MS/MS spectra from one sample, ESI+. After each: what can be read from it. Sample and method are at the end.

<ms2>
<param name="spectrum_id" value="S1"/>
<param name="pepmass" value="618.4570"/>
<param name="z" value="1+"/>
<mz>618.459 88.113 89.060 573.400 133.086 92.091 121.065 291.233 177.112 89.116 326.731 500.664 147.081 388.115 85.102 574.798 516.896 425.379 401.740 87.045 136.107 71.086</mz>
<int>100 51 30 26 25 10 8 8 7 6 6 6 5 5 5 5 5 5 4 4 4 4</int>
<ion>"precursor" "" "" "" "" "" "C8H9O+" "C19H31O2+" "" "" "" "" "C10H11O+" "" "C6H13+" "" "" "C30H49O+ loss of C3H15NO8" "" "C4H7O2+" "" "C5H11+"</ion>
</ms2>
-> Best ion formula, uncertain: C33H64NO9+. A better scan would help confirm this. Observed at 1.6 min.

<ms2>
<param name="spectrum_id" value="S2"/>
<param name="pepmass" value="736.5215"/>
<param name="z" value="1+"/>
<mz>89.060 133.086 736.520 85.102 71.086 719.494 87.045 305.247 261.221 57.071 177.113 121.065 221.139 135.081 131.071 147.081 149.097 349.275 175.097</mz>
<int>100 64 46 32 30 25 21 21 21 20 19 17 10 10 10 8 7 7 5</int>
<ion>"C4H9O2+" "C6H13O3+" "precursor" "C6H13+" "C5H11+" "" "C4H7O2+" "" "" "C4H9+" "C8H17O4+" "C8H9O+" "C10H21O5+" "C9H11O+" "C6H11O3+" "C10H11O+" "C10H13O+" "C22H37O3+" "C8H15O4+"</ion>
</ms2>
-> Likely formula C38H70O12 ([M+NH4]+, ion C38H74NO12+). Observed at 1.6 min.
Ranked candidates for C38H70O12 [M+NH4]+: 0.12 CCCCCCCCCCc1ccc(OCCOCCOCCOCCOCCOCCOCCOCCOCCOCCOCCO)cc1 (in silico); 0.88 other

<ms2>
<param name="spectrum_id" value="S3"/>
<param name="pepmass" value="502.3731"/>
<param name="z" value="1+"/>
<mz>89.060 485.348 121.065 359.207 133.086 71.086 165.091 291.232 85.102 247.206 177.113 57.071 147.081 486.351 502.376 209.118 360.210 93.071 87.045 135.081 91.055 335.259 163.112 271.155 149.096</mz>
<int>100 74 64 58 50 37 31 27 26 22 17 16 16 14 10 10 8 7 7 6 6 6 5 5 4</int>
<ion>"" "" "C8H9O+" "" "" "C5H11+" "C10H13O2+" "" "C6H13+" "" "" "C4H9+" "C10H11O+" "" "precursor" "C12H17O3+" "" "C7H9+" "C4H7O2+" "C9H11O+" "C7H7+" "" "C11H15O+" "C14H23O5+" "C10H13O+"</ion>
</ms2>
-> [M+NH4]+ of C27H48O7; a weak lead is CCCCCCCCCc1ccc(OCCOCCOCCOCCOCCOCCO)cc1 or something close to it. Observed at 1.6 min.
Ranked candidates for C27H48O7 [M+NH4]+: 0.21 CCCCCCC(C)(C)c1ccc(OCCOCCOCCOCCOCCOCCO)cc1; 0.14 CCCCCCCCCc1ccc(OCCOCCOCCOCCOCCOCCO)cc1; 0.65 other

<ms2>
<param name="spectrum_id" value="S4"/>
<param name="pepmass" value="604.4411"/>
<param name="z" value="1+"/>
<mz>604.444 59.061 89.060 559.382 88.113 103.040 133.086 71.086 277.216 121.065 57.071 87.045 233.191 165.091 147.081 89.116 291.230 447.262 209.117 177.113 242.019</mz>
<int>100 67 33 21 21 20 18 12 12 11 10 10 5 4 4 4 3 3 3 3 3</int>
<ion>"precursor" "" "" "" "" "C4H7O3+" "" "C5H11+" "" "C8H9O+" "C4H9+" "C4H7O2+" "C16H25O+" "C10H13O2+" "C10H11O+" "" "" "C22H39O9+ loss of C10H23N" "C12H17O3+" "" ""</ion>
</ms2>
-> Best ion formula, uncertain: C32H62NO9+. A better scan would help confirm this. Observed at 1.3 min.

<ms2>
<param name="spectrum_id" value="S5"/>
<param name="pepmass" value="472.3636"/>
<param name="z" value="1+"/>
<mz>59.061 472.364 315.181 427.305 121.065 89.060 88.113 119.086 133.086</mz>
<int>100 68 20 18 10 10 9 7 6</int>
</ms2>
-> Best ion formula, uncertain: C26H50NO6+. Observed at 1.3 min.

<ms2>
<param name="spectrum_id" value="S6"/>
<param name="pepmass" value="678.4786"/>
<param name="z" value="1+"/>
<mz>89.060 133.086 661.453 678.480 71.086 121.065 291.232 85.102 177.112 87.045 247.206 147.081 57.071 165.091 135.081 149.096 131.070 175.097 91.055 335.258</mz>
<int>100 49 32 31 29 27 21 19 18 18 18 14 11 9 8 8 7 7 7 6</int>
<ion>"C4H9O2+" "C6H13O3+" "" "precursor" "C5H11+" "C8H9O+" "" "C6H13+" "C8H17O4+" "C4H7O2+" "" "C10H11O+" "C4H9+" "C10H13O2+" "C9H11O+" "C10H13O+" "C6H11O3+" "C8H15O4+" "C7H7+" ""</ion>
</ms2>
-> [M+NH4]+ of C35H64O11; a weak lead is CC(C)CCCCCCc1ccc(OCCOCCOCCOCCOCCOCCOCCOCCOCCOCCO)cc1 or something close to it. Class: Phenol ethers. Observed at 1.5 min.
Ranked candidates for C35H64O11 [M+NH4]+: 0.29 CCCCCCCCCc1ccc(OCCOCCOCCOCCOCCOCCOCCOCCOCCOCCO)cc1; 0.14 CCCCCCC(C)(C)c1ccc(OCCOCCOCCOCCOCCOCCOCCOCCOCCOCCO)cc1; 0.06 CC(C)C(C)CC(C)(C)c1ccc(OCCOCCOCCOCCOCCOCCOCCOCCOCCOCCO)cc1; 0.03 CC(C)CCCCCCc1ccc(OCCOCCOCCOCCOCCOCCOCCOCCOCCOCCO)cc1; 0.48 other

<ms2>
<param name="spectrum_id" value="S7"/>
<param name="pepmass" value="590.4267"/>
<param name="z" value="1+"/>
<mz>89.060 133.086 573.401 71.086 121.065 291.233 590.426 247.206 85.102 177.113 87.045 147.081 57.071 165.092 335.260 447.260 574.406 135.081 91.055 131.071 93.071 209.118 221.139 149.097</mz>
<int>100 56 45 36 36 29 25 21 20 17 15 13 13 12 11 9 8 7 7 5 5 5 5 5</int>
<ion>"" "" "C31H57O9+ loss of NH3" "C5H11+" "C8H9O+" "C19H31O2+" "precursor" "C17H27O+" "C6H13+" "" "C4H7O2+" "C10H11O+" "C4H9+" "C10H13O2+" "" "C22H39O9+ loss of C9H21N" "" "C9H11O+" "C7H7+" "C6H11O3+" "C7H9+" "C12H17O3+" "" "C10H13O+"</ion>
</ms2>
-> [M+NH4]+ of C31H56O9; a weak lead is CCCCCCCCCc1ccc(OCCOCCOCCOCCOCCOCCOCCOCCO)cc1 or something close to it. Class: Phenol ethers. Observed at 1.5 min.
Ranked candidates for C31H56O9 [M+NH4]+: 0.42 CCCCCCCCCc1ccc(OCCOCCOCCOCCOCCOCCOCCOCCO)cc1; 0.07 CCCCCCC(C)(C)c1ccc(OCCOCCOCCOCCOCCOCCOCCOCCO)cc1; 0.03 CCC(C)CCC(CC)c1ccc(OCCOCCOCCOCCOCCOCCOCCOCCO)cc1; 0.48 other

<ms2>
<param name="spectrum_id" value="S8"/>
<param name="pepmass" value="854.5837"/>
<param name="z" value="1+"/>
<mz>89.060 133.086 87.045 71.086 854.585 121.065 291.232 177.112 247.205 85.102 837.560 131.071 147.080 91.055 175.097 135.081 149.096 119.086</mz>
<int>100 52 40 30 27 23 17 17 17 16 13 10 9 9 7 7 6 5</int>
<ion>"C4H9O2+" "C6H13O3+" "C4H7O2+" "C5H11+" "precursor" "C8H9O+" "" "C8H17O4+" "" "C6H13+" "C43H81O15+ loss of NH3" "C6H11O3+" "C10H11O+" "C7H7+" "C8H15O4+" "C9H11O+" "C10H13O+" "C9H11+"</ion>
</ms2>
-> [M+NH4]+ of C43H80O15; a weak lead is CCCCCCCCCc1ccc(OCCOCCOCCOCCOCCOCCOCCOCCOCCOCCOCCOCCOCCOCCO)cc1 or something close to it. Observed at 1.4 min.
Ranked candidates for C43H80O15 [M+NH4]+: 0.33 CCCCCCCCCc1ccc(OCCOCCOCCOCCOCCOCCOCCOCCOCCOCCOCCOCCOCCOCCO)cc1; 0.06 CCC(C)CCC(CC)c1ccc(OCCOCCOCCOCCOCCOCCOCCOCCOCCOCCOCCOCCOCCOCCO)cc1; 0.04 CCCCCCC(C)(C)c1ccc(OCCOCCOCCOCCOCCOCCOCCOCCOCCOCCOCCOCCOCCOCCO)cc1; 0.57 other

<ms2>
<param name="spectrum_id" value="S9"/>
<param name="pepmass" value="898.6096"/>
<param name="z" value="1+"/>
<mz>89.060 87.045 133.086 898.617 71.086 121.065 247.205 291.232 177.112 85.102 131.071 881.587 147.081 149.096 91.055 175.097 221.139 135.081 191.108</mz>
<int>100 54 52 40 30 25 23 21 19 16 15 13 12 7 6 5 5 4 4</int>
<ion>"C4H9O2+" "C4H7O2+" "C6H13O3+" "precursor" "C5H11+" "C8H9O+" "" "" "C8H17O4+" "C6H13+" "C6H11O3+" "C45H85O16+ loss of NH3" "C10H11O+" "C10H13O+" "C7H7+" "C8H15O4+" "C10H21O5+" "C9H11O+" "C12H15O2+"</ion>
</ms2>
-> [M+NH4]+ of C45H84O16; a weak lead is CCCCCCCCCc1ccc(OCCOCCOCCOCCOCCOCCOCCOCCOCCOCCOCCOCCOCCOCCOCCO)cc1 or something close to it. Observed at 1.4 min.
Ranked candidates for C45H84O16 [M+NH4]+: 0.39 CCCCCCCCCc1ccc(OCCOCCOCCOCCOCCOCCOCCOCCOCCOCCOCCOCCOCCOCCOCCO)cc1; 0.04 CCC(C)CCC(CC)c1ccc(OCCOCCOCCOCCOCCOCCOCCOCCOCCOCCOCCOCCOCCOCCOCCO)cc1; 0.57 other

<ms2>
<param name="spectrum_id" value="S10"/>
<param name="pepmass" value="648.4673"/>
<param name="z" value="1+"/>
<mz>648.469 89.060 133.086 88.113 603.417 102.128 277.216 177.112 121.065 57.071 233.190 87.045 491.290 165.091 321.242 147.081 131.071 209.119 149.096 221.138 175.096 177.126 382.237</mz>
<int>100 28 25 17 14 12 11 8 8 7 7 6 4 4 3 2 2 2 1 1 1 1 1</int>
<ion>"precursor" "" "" "" "" "" "" "" "C8H9O+" "C4H9+" "C16H25O+" "C4H7O2+" "" "C10H13O2+" "" "C10H11O+" "C6H11O3+" "C12H17O3+" "C10H13O+" "" "" "" ""</ion>
</ms2>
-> Composition C34H66NO10+; not identified further. A better scan would help confirm this. Observed at 1.2 min.

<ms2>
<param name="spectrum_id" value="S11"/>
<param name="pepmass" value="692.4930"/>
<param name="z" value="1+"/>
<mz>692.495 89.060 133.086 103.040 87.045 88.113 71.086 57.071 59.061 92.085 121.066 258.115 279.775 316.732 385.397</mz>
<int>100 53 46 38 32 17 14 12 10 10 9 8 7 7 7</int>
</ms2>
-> Low-mass fragments fit 133.086 C6H13O3+, 121.066 C8H9O+, 103.040 C4H7O3+, 89.060 C4H9O2+, 88.113 C5H14N+, 87.045 C4H7O2+. Often a marker: 133.086 (polyethylene glycol unit), 89.060 (polyethylene glycol unit); isomers are possible. Observed at 1.2 min.

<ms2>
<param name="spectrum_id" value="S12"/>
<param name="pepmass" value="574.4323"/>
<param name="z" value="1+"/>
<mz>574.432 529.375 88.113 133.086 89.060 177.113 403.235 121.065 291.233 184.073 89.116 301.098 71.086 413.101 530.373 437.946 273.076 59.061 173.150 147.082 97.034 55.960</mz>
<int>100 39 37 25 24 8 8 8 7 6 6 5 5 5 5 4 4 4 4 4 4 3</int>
<ion>"precursor" "C29H53O8+ loss of C2H7N" "" "" "" "" "C20H35O8+ loss of C11H25N" "C8H9O+" "C19H31O2+" "C9H12O4+•" "" "" "C5H11+" "" "C28H52NO8+ loss of C3H8" "" "" "" "" "C10H11O+" "" ""</ion>
</ms2>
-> Composition C31H60NO8+; not identified further. A better scan would help confirm this. Observed at 1.6 min.

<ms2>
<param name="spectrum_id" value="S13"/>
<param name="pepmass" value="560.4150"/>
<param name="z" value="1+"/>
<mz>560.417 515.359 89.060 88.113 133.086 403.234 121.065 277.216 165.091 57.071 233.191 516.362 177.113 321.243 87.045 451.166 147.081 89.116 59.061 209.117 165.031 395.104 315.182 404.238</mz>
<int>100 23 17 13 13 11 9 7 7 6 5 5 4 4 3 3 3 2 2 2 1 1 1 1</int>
<ion>"precursor" "C28H51O8+ loss of C2H7N" "" "" "" "C20H35O8+ loss of C10H23N" "C8H9O+" "" "C10H13O2+" "C4H9+" "C16H25O+" "" "" "" "C4H7O2+" "" "C10H11O+" "" "" "" "" "" "C16H27O6+" ""</ion>
</ms2>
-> Best ion formula, uncertain: C30H58NO8+. Observed at 1.3 min.

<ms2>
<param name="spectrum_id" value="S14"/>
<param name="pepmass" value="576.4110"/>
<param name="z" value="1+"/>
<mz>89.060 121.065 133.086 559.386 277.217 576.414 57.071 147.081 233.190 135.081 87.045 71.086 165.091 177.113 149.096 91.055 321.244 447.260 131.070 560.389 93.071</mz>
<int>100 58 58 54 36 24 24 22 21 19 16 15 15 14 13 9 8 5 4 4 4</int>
<ion>"C4H9O2+" "C8H9O+" "C6H13O3+" "C30H55O9+ loss of NH3" "C18H29O2+" "precursor" "C4H9+" "C10H11O+" "C16H25O+" "C9H11O+" "C4H7O2+" "C5H11+" "C10H13O2+" "C8H17O4+" "C10H13O+" "C7H7+" "" "C22H39O9+ loss of C8H19N" "C6H11O3+" "" "C7H9+"</ion>
</ms2>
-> [M+NH4]+ of C30H54O9; best candidate, uncertain: Anapoe-X-114, CC(C)(C)CC(C)(C)c1ccc(OCCOCCOCCOCCOCCOCCOCCOCCO)cc1. Observed at 1.4 min.
Ranked candidates for C30H54O9 [M+NH4]+: 0.52 Anapoe-X-114, CC(C)(C)CC(C)(C)c1ccc(OCCOCCOCCOCCOCCOCCOCCOCCO)cc1; 0.11 CCCCCCCCc1ccc(OCCOCCOCCOCCOCCOCCOCCOCCO)cc1; 0.37 other

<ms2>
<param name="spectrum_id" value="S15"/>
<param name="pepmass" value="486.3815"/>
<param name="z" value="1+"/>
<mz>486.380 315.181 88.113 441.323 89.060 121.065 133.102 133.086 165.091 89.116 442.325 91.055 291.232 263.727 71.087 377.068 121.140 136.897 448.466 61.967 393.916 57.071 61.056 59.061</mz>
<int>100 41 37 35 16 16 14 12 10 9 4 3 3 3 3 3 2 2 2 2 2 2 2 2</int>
<ion>"precursor" "C16H27O6+ loss of C11H25N" "" "C25H45O6+ loss of C2H7N" "" "C8H9O+" "C10H13+" "" "C10H13O2+" "" "" "C7H7+" "" "" "C5H11+" "" "" "" "" "" "" "C4H9+" "" ""</ion>
</ms2>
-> Best ion formula, uncertain: C27H52NO6+. Observed at 1.6 min.

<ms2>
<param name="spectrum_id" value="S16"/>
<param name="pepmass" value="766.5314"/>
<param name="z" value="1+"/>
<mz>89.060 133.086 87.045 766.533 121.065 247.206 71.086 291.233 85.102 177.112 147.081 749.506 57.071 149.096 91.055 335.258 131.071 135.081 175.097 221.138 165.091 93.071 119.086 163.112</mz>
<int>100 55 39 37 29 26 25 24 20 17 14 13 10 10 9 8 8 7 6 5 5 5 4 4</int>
<ion>"C4H9O2+" "C6H13O3+" "C4H7O2+" "precursor" "C8H9O+" "C17H27O+" "C5H11+" "C19H31O2+" "C6H13+" "C8H17O4+" "C10H11O+" "C39H73O13+ loss of NH3" "C4H9+" "C10H13O+" "C7H7+" "" "C6H11O3+" "C9H11O+" "C8H15O4+" "" "C10H13O2+" "C7H9+" "C9H11+" "C11H15O+"</ion>
</ms2>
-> [M+NH4]+ of C39H72O13; a weak lead is CCCCCCCCCc1ccc(OCCOCCOCCOCCOCCOCCOCCOCCOCCOCCOCCOCCO)cc1 or something close to it. Observed at 1.5 min.
Ranked candidates for C39H72O13 [M+NH4]+: 0.33 CCCCCCCCCc1ccc(OCCOCCOCCOCCOCCOCCOCCOCCOCCOCCOCCOCCO)cc1; 0.04 CCCCCCC(C)(C)c1ccc(OCCOCCOCCOCCOCCOCCOCCOCCOCCOCCOCCOCCO)cc1; 0.63 other

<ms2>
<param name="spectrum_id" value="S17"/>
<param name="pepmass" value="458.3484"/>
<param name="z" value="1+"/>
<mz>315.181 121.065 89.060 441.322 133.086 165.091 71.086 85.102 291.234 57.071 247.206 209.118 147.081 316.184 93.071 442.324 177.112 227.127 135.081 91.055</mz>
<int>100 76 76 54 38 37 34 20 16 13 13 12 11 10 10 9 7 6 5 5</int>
<ion>"C16H27O6+ loss of C9H21N" "C8H9O+" "" "" "" "C10H13O2+" "C5H11+" "C6H13+" "" "C4H9+" "C17H27O+" "C12H17O3+" "C10H11O+" "" "C7H9+" "" "" "" "C9H11O+" "C7H7+"</ion>
</ms2>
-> [M+NH4]+ of C25H44O6; a weak lead is CCCCCCCCCc1ccc(OCCOCCOCCOCCOCCO)cc1 or something close to it. Observed at 1.6 min.
Ranked candidates for C25H44O6 [M+NH4]+: 0.28 CCCCCCC(C)(C)c1ccc(OCCOCCOCCOCCOCCO)cc1; 0.14 CCCCCCCCCc1ccc(OCCOCCOCCOCCOCCO)cc1; 0.58 other

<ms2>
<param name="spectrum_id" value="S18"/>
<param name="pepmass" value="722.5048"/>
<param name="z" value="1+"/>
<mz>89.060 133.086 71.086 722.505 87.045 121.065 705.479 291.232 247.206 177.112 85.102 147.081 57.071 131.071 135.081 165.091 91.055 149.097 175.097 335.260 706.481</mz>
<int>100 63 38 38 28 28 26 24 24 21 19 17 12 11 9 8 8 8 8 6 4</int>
<ion>"C4H9O2+" "C6H13O3+" "C5H11+" "precursor" "C4H7O2+" "C8H9O+" "" "C19H31O2+" "C17H27O+" "C8H17O4+" "C6H13+" "C10H11O+" "C4H9+" "C6H11O3+" "C9H11O+" "" "C7H7+" "C10H13O+" "C8H15O4+" "C21H35O3+" ""</ion>
</ms2>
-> [M+NH4]+ of C37H68O12; a weak lead is CCCCCCCCCc1ccc(OCCOCCOCCOCCOCCOCCOCCOCCOCCOCCOCCO)cc1 or something close to it. Observed at 1.4 min.
Ranked candidates for C37H68O12 [M+NH4]+: 0.37 CCCCCCCCCc1ccc(OCCOCCOCCOCCOCCOCCOCCOCCOCCOCCOCCO)cc1; 0.11 CCCCCCC(C)(C)c1ccc(OCCOCCOCCOCCOCCOCCOCCOCCOCCOCCOCCO)cc1; 0.06 CCC(C)CCC(CC)c1ccc(OCCOCCOCCOCCOCCOCCOCCOCCOCCOCCOCCO)cc1; 0.46 other

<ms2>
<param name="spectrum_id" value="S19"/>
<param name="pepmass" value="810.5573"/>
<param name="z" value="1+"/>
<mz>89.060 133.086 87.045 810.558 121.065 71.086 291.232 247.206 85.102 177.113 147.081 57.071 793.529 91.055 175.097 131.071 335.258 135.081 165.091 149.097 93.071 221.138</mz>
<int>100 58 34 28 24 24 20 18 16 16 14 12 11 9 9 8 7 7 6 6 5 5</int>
<ion>"C4H9O2+" "C6H13O3+" "C4H7O2+" "precursor" "C8H9O+" "C5H11+" "C19H31O2+" "C17H27O+" "C6H13+" "C8H17O4+" "C10H11O+" "C4H9+" "" "C7H7+" "C8H15O4+" "C6H11O3+" "" "C9H11O+" "C10H13O2+" "C10H13O+" "C7H9+" ""</ion>
</ms2>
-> [M+NH4]+ of C41H76O14; a weak lead is CCCCCCCCCc1ccc(OCCOCCOCCOCCOCCOCCOCCOCCOCCOCCOCCOCCOCCO)cc1 or something close to it. Observed at 1.5 min.
Ranked candidates for C41H76O14 [M+NH4]+: 0.23 CCCCCCCCCc1ccc(OCCOCCOCCOCCOCCOCCOCCOCCOCCOCCOCCOCCOCCO)cc1; 0.05 CCCCCCC(C)(C)c1ccc(OCCOCCOCCOCCOCCOCCOCCOCCOCCOCCOCCOCCOCCO)cc1; 0.05 CCC(C)CCC(CC)c1ccc(OCCOCCOCCOCCOCCOCCOCCOCCOCCOCCOCCOCCOCCO)cc1; 0.03 CCCCCC(C)(CC)c1ccc(OCCOCCOCCOCCOCCOCCOCCOCCOCCOCCOCCOCCOCCO)cc1; 0.64 other

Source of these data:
Organism or sample type: Homo sapiens
Method: positive mode (ESI+)
Extract: chloroform/methanol (2:1)
Material: plasma
Title: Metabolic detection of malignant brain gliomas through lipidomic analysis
